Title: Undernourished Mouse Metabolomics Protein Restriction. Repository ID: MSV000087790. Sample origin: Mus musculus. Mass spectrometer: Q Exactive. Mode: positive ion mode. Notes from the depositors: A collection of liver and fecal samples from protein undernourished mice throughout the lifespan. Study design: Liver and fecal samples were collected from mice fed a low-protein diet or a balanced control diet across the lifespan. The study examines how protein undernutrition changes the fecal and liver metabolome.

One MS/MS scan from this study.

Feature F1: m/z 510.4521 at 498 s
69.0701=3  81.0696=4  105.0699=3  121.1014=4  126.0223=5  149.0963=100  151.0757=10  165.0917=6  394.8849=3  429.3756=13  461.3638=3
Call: Best ion formula, uncertain: C31H60NO4+. A better scan would help confirm this. (p = 0.67).
Peak assignments: 81.0696 C6H9+; 121.1014 C9H13+; 149.0963 C10H13O+; 151.0757 C9H11O2+; 165.0917 C10H13O2+; 429.3756 C29H49O2+ (C2H11NO2 lost)
